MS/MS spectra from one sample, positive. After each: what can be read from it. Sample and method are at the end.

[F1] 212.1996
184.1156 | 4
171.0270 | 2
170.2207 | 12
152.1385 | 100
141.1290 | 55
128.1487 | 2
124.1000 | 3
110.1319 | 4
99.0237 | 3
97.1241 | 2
Best ion formula, uncertain: C13H26NO+. This scan alone may not settle the call. Some main peaks are unassigned, so the spectrum may be mixed. Retention 4959 s.

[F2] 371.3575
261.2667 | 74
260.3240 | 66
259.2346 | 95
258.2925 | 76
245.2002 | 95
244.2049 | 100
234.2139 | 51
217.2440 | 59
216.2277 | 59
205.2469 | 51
Best ion formula, uncertain: C27H45+. The selected precursor is its M+2 isotope peak. Retention 4373 s.

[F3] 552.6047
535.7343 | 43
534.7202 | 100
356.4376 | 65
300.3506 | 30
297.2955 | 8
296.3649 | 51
The ion is C37H78NO+. This scan alone may not settle the call. Retention 4359 s.

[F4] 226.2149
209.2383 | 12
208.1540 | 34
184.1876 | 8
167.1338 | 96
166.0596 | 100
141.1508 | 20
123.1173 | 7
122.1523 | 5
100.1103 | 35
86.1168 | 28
Best ion formula, uncertain: C14H28NO+. This scan alone may not settle the call. Some main peaks are unassigned, so the spectrum may be mixed. Retention 4966 s.

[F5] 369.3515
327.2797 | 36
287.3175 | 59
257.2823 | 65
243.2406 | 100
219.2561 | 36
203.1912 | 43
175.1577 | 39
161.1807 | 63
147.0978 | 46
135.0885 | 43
The ion is C27H45+. This scan alone may not settle the call. Retention 4637 s.

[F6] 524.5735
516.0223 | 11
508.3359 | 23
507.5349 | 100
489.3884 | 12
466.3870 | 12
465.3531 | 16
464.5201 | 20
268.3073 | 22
The ion is C35H74NO+. This scan alone may not settle the call. Retention 4939 s.

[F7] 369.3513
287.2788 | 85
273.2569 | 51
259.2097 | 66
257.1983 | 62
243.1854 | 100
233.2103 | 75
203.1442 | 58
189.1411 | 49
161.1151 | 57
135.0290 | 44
The ion is C27H45+. This scan alone may not settle the call. Some main peaks are unassigned, so the spectrum may be mixed. Retention 4504 s.

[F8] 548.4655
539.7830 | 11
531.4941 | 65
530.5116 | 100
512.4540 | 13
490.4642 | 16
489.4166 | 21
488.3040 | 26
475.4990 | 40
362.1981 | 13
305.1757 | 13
Best ion formula, uncertain: C34H62NO4+. This scan alone may not settle the call. Retention 4927 s.

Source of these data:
Source: Homo sapiens
Acquired on: LTQ Orbitrap Velos
Sample metadata: method: lipidomics LC-MS/MS, HSST3 column, positive mode; treatment: mock infection (control); material: primary lung fibroblasts; time: 24 h
Data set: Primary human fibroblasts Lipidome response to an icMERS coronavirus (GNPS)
